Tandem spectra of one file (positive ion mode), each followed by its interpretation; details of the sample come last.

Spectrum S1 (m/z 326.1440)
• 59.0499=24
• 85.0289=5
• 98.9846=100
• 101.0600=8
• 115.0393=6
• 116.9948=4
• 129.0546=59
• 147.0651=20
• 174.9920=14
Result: Likely formula C12H20O9 ([M+NH4]+, ion C12H24NO9+). Some main peaks are unassigned, so the spectrum may be mixed. Collision energy 27.5.

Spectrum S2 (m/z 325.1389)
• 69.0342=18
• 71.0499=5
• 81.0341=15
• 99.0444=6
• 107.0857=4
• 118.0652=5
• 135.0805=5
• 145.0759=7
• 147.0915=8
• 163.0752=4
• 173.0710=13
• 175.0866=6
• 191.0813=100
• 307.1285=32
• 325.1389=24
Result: Likely Quinoxalinedione + 2Methyl +, Cc1cc2[nH]c(=O)c(=O)n(CC(O)C(O)C(O)CO)c2cc1C (C15H20N2O6, [M+H]+). Class: Diazanaphthalenes. Collision energy 27.5.
Ranked candidates for C15H20N2O6 [M+H]+: Quinoxalinedione + 2Methyl +, Cc1cc2[nH]c(=O)c(=O)n(CC(O)C(O)C(O)CO)c2cc1C (0.82); something else (0.18)
Peak assignments: 69.0342: C4H5O+; 71.0499: C4H7O+; 81.0341: C5H5O+; 99.0444: C5H7O2+; 107.0857: C8H11+; 118.0652: C8H8N+; 135.0805: C9H11O+; 145.0759: C9H9N2+; 147.0915: C9H11N2+; 163.0752: C10H11O2+; 173.0710: C10H9N2O+; 175.0866: C10H11N2O+; 191.0813: C10H11N2O2+ (piece *n1c(=O)c(=O)[nH]c2cc(C)c(C)cc21); 307.1285: C15H19N2O5+ (H2O lost); 325.1389: C15H21N2O6+ precursor

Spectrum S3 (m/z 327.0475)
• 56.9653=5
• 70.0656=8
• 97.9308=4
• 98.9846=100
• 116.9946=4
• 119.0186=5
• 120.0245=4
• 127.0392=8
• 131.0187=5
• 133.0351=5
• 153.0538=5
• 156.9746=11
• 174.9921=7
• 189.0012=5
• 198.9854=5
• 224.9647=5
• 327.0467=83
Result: Small ions: 127.0392 C6H7O3+, 70.0656 C4H8N+. Collision energy 27.5.

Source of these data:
Species named by the depositors: Kadsura longipedunculata
Instrument: Q Exactive
Title: Reference metabolome of Kadsura longipedunculata, several tissues, redundant spectra removed
